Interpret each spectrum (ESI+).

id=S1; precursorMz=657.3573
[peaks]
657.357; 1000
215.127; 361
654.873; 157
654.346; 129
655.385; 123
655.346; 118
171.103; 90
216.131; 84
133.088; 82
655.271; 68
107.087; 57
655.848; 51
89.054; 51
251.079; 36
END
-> Best ion formula, uncertain: C35H54NaO10+. This scan alone may not settle the call. Elutes at 277 s.

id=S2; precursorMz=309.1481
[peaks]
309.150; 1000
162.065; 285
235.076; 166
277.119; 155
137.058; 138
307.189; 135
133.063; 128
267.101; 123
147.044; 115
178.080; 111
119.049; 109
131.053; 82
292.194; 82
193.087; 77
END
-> Best ion formula, uncertain: C20H21O3+. Elutes at 278 s.

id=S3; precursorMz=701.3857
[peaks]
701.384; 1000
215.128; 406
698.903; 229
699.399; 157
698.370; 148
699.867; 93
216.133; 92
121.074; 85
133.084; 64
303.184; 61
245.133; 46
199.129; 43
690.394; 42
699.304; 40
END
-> Formula: undetermined. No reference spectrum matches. Elutes at 279 s.

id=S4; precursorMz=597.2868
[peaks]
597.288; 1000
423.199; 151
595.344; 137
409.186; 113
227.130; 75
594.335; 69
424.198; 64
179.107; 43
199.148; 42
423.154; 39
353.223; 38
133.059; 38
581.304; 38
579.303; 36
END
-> Best ion formula, uncertain: C28H46NaO12+. This scan alone may not settle the call. Elutes at 283 s.

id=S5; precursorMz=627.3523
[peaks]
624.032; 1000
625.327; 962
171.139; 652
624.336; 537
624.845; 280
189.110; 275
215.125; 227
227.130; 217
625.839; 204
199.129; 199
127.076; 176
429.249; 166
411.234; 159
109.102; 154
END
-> Fragments with one fitting formula: 171.139 C10H19O2+, 109.102 C8H13+. Formula: undetermined. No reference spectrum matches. Elutes at 292 s.

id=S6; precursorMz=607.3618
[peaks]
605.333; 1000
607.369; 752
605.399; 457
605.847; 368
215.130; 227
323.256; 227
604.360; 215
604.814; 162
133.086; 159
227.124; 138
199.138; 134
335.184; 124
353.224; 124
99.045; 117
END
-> Fragments with one fitting formula: 133.086 C6H13O3+. Possible markers: 133.086 (polyethylene glycol unit). Formula: undetermined. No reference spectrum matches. Elutes at 293 s.

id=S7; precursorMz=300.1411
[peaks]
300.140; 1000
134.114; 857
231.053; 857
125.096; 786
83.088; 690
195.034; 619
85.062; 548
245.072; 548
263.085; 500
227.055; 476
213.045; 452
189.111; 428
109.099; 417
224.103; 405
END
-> Fragments with one fitting formula: 125.096 C8H13O+. Formula: undetermined. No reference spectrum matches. Elutes at 289 s.

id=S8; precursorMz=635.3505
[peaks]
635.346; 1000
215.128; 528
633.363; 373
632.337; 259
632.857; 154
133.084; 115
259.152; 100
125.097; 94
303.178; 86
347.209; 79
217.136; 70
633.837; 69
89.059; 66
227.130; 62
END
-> Fragments with one fitting formula: 125.097 C8H13O+, 89.059 C4H9O2+. Formula: undetermined. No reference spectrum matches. Elutes at 277 s.

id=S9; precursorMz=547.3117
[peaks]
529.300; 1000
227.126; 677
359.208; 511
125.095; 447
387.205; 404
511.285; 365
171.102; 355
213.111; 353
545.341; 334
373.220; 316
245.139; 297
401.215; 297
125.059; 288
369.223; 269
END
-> Precursor loses H2O to 529.300. Fragments with one fitting formula: 171.102 C9H15O3+. Formula: undetermined. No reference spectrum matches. Elutes at 278 s.

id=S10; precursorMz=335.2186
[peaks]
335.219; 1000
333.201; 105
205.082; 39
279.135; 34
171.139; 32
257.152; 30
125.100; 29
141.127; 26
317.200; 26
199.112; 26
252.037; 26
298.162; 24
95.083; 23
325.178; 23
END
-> Best ion formula, uncertain: C18H32NaO4+. This scan alone may not settle the call. Elutes at 281 s.

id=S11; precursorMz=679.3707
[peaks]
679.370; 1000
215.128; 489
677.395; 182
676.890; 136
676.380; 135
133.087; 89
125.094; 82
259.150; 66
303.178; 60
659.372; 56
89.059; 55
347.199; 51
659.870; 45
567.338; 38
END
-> Fragments with one fitting formula: 89.059 C4H9O2+. Formula: undetermined. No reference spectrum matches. Elutes at 278 s.

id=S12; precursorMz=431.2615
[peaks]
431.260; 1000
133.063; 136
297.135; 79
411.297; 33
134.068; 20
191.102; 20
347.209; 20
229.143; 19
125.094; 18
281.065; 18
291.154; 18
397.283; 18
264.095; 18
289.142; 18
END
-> Best ion formula, uncertain: C20H40NaO8+. This ion alone may not settle the call. Elutes at 286 s.

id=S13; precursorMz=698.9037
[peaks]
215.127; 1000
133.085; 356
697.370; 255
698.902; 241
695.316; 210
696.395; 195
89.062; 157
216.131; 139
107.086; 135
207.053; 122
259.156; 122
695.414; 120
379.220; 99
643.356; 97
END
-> Fragments with one fitting formula: 107.086 C8H11+. Formula: undetermined. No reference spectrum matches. Elutes at 279 s.

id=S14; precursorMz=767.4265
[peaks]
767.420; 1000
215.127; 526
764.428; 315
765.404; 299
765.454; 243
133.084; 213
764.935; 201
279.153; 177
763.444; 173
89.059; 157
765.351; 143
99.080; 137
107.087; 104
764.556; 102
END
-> Fragments with one fitting formula: 89.059 C4H9O2+. Possible markers: 89.059 (polyethylene glycol unit). Formula: undetermined. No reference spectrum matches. Elutes at 281 s.

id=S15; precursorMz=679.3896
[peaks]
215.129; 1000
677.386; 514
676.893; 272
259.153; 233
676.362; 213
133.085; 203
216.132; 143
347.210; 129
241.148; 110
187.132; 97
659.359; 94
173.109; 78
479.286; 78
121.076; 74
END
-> Fragments with one fitting formula: 121.076 C7H9N2+. Formula: undetermined. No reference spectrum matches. Elutes at 279 s.

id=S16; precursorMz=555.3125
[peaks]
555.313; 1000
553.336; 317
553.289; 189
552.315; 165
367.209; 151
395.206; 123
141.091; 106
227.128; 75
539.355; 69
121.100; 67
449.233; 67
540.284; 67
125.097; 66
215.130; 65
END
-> Best ion formula, uncertain: C27H48NaO10+. This ion alone may not settle the call. Elutes at 282 s.

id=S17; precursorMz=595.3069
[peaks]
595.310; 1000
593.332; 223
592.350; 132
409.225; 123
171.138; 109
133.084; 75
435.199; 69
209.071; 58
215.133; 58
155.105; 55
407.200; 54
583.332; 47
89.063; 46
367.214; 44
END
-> Best ion formula, uncertain: C29H48NaO11+. This ion alone may not settle the call. Elutes at 290 s.

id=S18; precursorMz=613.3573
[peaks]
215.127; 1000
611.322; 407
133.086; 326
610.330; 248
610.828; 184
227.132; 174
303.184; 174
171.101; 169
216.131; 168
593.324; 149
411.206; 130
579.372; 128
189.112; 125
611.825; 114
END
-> Fragments with one fitting formula: 171.101 C9H15O3+, 133.086 C6H13O3+. Possible markers: 133.086 (polyethylene glycol unit). Formula: undetermined. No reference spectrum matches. Elutes at 278 s.

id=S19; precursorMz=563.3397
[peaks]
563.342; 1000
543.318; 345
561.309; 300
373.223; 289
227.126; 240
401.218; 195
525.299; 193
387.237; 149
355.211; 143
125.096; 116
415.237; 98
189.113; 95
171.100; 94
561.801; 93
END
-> Composition C26H52NaO11+; not identified further. This ion alone may not settle the call. Elutes at 290 s.

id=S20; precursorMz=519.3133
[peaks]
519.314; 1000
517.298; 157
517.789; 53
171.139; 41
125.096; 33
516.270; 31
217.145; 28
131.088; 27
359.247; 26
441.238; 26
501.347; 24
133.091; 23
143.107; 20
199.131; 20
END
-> Best ion formula, uncertain: C24H48NaO10+. This ion alone may not settle the call. Elutes at 288 s.

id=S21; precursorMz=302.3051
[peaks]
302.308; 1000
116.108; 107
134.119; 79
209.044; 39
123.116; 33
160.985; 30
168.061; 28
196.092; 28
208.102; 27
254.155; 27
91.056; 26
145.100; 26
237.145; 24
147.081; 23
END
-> Fragments with one fitting formula: 116.108 C6H14NO+. Formula: undetermined. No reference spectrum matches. Elutes at 285 s.

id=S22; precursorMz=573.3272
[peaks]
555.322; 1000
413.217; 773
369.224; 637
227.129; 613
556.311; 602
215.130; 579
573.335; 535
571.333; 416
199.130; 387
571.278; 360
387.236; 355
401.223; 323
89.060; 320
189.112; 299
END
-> Fragments with one fitting formula: 89.060 C4H9O2+. Possible markers: 89.060 (polyethylene glycol unit). Formula: undetermined. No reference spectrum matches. Elutes at 291 s.

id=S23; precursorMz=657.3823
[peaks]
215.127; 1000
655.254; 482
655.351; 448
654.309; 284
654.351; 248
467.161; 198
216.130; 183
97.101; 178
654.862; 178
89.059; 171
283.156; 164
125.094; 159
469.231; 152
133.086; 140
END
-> Fragments with one fitting formula: 133.086 C6H13O3+, 97.101 C7H13+. Formula: undetermined. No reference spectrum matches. Elutes at 279 s.

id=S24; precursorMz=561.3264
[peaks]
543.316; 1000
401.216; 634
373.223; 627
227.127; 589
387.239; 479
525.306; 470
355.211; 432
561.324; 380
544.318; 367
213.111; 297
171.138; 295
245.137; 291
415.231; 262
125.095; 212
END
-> Best ion formula, uncertain: C28H49O11+. Elutes at 290 s.
Fragment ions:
125.095 C8H13O+
171.138 C10H19O2+
213.111 C11H17O4+
227.127 C12H19O4+
245.137 C12H21O5+
355.211 C19H31O6+
373.223 C19H33O7+ (loss of C9H16O4)
401.216 C20H33O8+ (loss of C8H16O3)
415.231 C21H35O8+ (loss of C7H14O3)
525.306 C28H45O9+ (loss of 2 H2O)
543.316 C28H47O10+ (loss of H2O)
561.324 C28H49O11+ (precursor)

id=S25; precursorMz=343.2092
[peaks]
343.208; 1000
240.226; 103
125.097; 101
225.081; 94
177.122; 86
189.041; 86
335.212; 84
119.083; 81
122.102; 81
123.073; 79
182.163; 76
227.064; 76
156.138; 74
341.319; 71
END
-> Best ion formula, uncertain: C16H32NaO6+. This ion alone may not settle the call. Elutes at 282 s.

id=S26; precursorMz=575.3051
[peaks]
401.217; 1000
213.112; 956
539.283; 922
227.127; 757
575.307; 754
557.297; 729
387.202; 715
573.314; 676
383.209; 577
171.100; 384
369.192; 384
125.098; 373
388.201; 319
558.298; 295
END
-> Best ion formula, uncertain: C28H47O12+. Elutes at 283 s.
Fragment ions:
213.112 C11H17O4+
227.127 C12H19O4+
369.192 C19H29O7+
387.202 C19H31O8+ (loss of C9H16O4)
401.217 C20H33O8+ (loss of C8H14O4)
539.283 C28H43O10+ (loss of 2 H2O)
557.297 C28H45O11+ (loss of H2O)
575.307 C28H47O12+ (precursor)

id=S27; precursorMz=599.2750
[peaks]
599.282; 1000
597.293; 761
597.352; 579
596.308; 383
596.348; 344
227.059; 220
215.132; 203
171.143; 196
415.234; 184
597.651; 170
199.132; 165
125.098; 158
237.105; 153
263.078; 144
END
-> Formula: undetermined. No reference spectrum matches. Elutes at 289 s.

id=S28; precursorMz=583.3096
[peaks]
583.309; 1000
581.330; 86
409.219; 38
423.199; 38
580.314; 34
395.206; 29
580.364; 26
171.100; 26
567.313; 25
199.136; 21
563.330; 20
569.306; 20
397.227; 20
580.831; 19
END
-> Composition C28H48NaO11+; not identified further. This ion alone may not settle the call. Elutes at 288 s.

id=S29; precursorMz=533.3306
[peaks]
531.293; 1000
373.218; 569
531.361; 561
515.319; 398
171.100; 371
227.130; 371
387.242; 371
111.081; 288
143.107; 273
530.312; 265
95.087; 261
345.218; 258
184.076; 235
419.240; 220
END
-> Best ion formula, uncertain: C27H49O10+. This scan alone may not settle the call. Elutes at 284 s.
